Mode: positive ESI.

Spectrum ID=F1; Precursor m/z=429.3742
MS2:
* 135.0801,3
* 135.1164,2
* 136.0884,4
* 137.0959,7 C9H13O+
* 139.0753,2
* 149.0952,10 C10H13O+
* 163.1111,12 C11H15O+
* 164.0825,14
* 165.0904,100 C10H13O2+
* 166.0946,10
* 173.1325,3
* 175.1110,4
* 177.0909,15 C11H13O2+
* 187.1104,3
* 191.1060,10 C12H15O2+
* 201.1283,3
* 205.1220,16 C13H17O2+
* 215.1433,2
* 219.1382,8 C14H19O2+
* 233.1536,4 C15H21O2+ loss of C14H28
* 247.1694,2
* 275.1999,2
* 303.2333,3
* 401.3425,2
* 429.3723,13 C29H49O2+ (precursor)
Call: C29H49O2+; most likely C29H48O2 as [M+H]+. No structure assigned. Class: Prenol lipids. Retention time: 11.0 min.
Structure candidates for C29H48O2 [M+H]+, most likely first: C=C(C)CCCC(C)CCCC(C)CCCC1(C)CCc2c(C)c(O)c(C)c(C)c2O1: 0.30; C=C(C)C(CCC(C)CCCC(C)C)CCC1(C)CCc2c(C)c(O)c(C)c(C)c2O1: 0.03; none of these: 0.67

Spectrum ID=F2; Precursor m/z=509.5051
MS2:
* 226.2155,15 C14H28NO+
* 243.2412,5 C14H31N2O+
* 253.2650,9 C16H33N2+
* 254.2474,80 C16H32NO+
* 255.2504,15
* 271.2748,14 C16H35N2O+
* 272.2782,3
* 281.2952,9 C18H37N2+
* 282.2790,100 C18H36NO+
* 283.2849,13
* 299.3045,13 C18H39N2O+
* 310.3098,17 C20H40NO+ loss of C12H25NO
* 311.3130,5
* 327.3358,3
* 509.5065,3 C32H65N2O2+ (precursor)
Call: Tentatively N-[2-(tetradecanoylamino)ethyl]hexadecanamide, CCCCCCCCCCCCCCCC(=O)NCCNC(=O)CCCCCCCCCCCCC or a related isomer (C32H64N2O2, [M+H]+). Retention time: 11.1 min.
Structure candidates for C32H64N2O2 [M+H]+, most likely first: N-[2-(tetradecanoylamino)ethyl]hexadecanamide, CCCCCCCCCCCCCCCC(=O)NCCNC(=O)CCCCCCCCCCCCC: 0.50; none of these: 0.50

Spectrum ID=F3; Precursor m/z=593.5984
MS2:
* 282.2816,3
* 309.3263,20 C20H41N2+
* 310.3113,100 C20H40NO+
* 311.3152,18
* 327.3373,25 C20H43N2O+
* 328.3456,7
* 593.5978,9 C38H77N2O2+ (precursor)
Call: [M+H]+ of C38H76N2O2; probably CCCCCCCCCCCCCCCCCC(=O)NCCNC(=O)CCCCCCCCCCCCCCCCC or a near isomer. Class: Fatty Acyls. Retention time: 11.4 min.
Structure candidates for C38H76N2O2 [M+H]+, most likely first: CCCCCCCCCCCCCCCCCC(=O)NCCNC(=O)CCCCCCCCCCCCCCCCC: 0.75; none of these: 0.25

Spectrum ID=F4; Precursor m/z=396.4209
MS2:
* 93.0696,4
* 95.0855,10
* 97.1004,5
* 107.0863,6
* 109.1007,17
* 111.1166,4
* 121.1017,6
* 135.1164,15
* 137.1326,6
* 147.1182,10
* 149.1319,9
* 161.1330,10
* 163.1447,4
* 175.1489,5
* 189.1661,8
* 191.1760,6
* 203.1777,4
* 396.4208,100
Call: Formula candidates: C26H54NO+ (84% of fragment height). If right, neutral C26H53NO, [M+H]+. Under C26H54NO+: assigned ions: 149.1319 C11H17+, 137.1326 C10H17+, 135.1164 C10H15+, 121.1017 C9H13+, 111.1166 C8H15+, 109.1007 C8H13+, 107.0863 C8H11+, 97.1004 C7H13+, 95.0855 C7H11+, 93.0696 C7H9+. Retention time: 11.5 min.

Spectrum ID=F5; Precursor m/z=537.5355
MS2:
* 281.2964,16 C18H37N2+
* 282.2283,2
* 282.2790,100 C18H36NO+
* 283.2834,20
* 284.2823,3
* 299.3057,26 C18H39N2O+
* 300.3101,3
* 537.5369,3 C34H69N2O2+ (precursor)
Call: Tentatively N-[2-(hexadecanoylamino)ethyl]hexadecanamide, CCCCCCCCCCCCCCCC(=O)NCCNC(=O)CCCCCCCCCCCCCCC or a related isomer (C34H68N2O2, [M+H]+). Class: Fatty Acyls. Retention time: 11.8 min.
Structure candidates for C34H68N2O2 [M+H]+, most likely first: N-[2-(hexadecanoylamino)ethyl]hexadecanamide, CCCCCCCCCCCCCCCC(=O)NCCNC(=O)CCCCCCCCCCCCCCC: 0.68; none of these: 0.32

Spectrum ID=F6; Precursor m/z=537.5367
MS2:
* 281.2952,17 C18H37N2+
* 282.2794,100 C18H36NO+
* 283.2826,20
* 284.2860,2
* 299.3066,20 C18H39N2O+
* 300.3103,4
* 537.5353,4 C34H69N2O2+ (precursor)
Call: Tentatively N-[2-(hexadecanoylamino)ethyl]hexadecanamide, CCCCCCCCCCCCCCCC(=O)NCCNC(=O)CCCCCCCCCCCCCCC or a related isomer (C34H68N2O2, [M+H]+). Retention time: 11.8 min.
Structure candidates for C34H68N2O2 [M+H]+, most likely first: N-[2-(hexadecanoylamino)ethyl]hexadecanamide, CCCCCCCCCCCCCCCC(=O)NCCNC(=O)CCCCCCCCCCCCCCC: 0.68; none of these: 0.32

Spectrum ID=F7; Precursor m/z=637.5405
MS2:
* 283.2607,2 C18H35O2+
* 284.2676,2
* 309.2776,7
* 637.5395,100 C37H74NaO6+ (precursor)
Call: Tentatively CCCCCCCCCCCCCCCC(=O)OCCOCCOCCOCCOCCCCCCCCCCCCC or a related isomer (C37H74O6, [M+Na]+). Another ion of the same compound would help confirm this. Retention time: 12.2 min.

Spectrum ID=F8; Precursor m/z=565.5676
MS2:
* 281.2934,16 C18H37N2+
* 282.2803,80 C18H36NO+
* 283.2830,16
* 284.2890,4
* 299.3074,18 C18H39N2O+
* 309.3253,18 C20H41N2+
* 310.3111,100 C20H40NO+
* 311.3138,23
* 327.3365,29 C20H43N2O+
* 328.3385,8
* 565.5597,6 C36H73N2O2+ (precursor)
Call: [M+H]+ of C36H72N2O2; probably N-[2-(hexadecanoylamino)ethyl]octadecanamide, CCCCCCCCCCCCCCCCCC(=O)NCCNC(=O)CCCCCCCCCCCCCCC or a near isomer. Retention time: 12.8 min.
Structure candidates for C36H72N2O2 [M+H]+, most likely first: N-[2-(hexadecanoylamino)ethyl]octadecanamide, CCCCCCCCCCCCCCCCCC(=O)NCCNC(=O)CCCCCCCCCCCCCCC: 0.73; none of these: 0.27

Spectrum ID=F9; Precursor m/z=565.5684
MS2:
* 281.2956,20 C18H37N2+
* 282.2789,95 C18H36NO+
* 283.2824,19
* 284.2846,2
* 299.3072,20 C18H39N2O+
* 300.3122,4
* 309.3265,14 C20H41N2+
* 310.3106,100 C20H40NO+
* 311.3138,28
* 312.3179,2
* 327.3364,13 C20H43N2O+
* 328.3391,5
* 565.5670,9 C36H73N2O2+ (precursor)
Call: [M+H]+ of C36H72N2O2; probably N-[2-(hexadecanoylamino)ethyl]octadecanamide, CCCCCCCCCCCCCCCCCC(=O)NCCNC(=O)CCCCCCCCCCCCCCC or a near isomer. Class: Fatty Acyls. Retention time: 12.8 min.
Structure candidates for C36H72N2O2 [M+H]+, most likely first: N-[2-(hexadecanoylamino)ethyl]octadecanamide, CCCCCCCCCCCCCCCCCC(=O)NCCNC(=O)CCCCCCCCCCCCCCC: 0.73; none of these: 0.27

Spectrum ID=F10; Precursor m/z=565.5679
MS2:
* 281.2946,14 C18H37N2+
* 282.2792,95 C18H36NO+
* 283.2834,18
* 299.3063,21 C18H39N2O+
* 300.3072,4
* 309.3275,16 C20H41N2+
* 310.3107,100 C20H40NO+
* 311.3154,20
* 312.3206,2
* 327.3369,20 C20H43N2O+
* 328.3410,4
* 565.5707,7 C36H73N2O2+ (precursor)
Call: [M+H]+ of C36H72N2O2; probably N-[2-(hexadecanoylamino)ethyl]octadecanamide, CCCCCCCCCCCCCCCCCC(=O)NCCNC(=O)CCCCCCCCCCCCCCC or a near isomer. Class: Fatty Acyls. Retention time: 12.8 min.
Structure candidates for C36H72N2O2 [M+H]+, most likely first: N-[2-(hexadecanoylamino)ethyl]octadecanamide, CCCCCCCCCCCCCCCCCC(=O)NCCNC(=O)CCCCCCCCCCCCCCC: 0.73; none of these: 0.27

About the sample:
Source: Homo sapiens
Mass spectrometer: maXis
Preparation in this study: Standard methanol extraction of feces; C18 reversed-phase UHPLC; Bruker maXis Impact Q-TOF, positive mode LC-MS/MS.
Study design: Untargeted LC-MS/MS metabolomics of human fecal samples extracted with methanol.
Sample metadata: extract: methanol; material: feces; method: C18 RP-UHPLC, positive mode, maXis Impact
Dataset: DDW fecal samples
Accession: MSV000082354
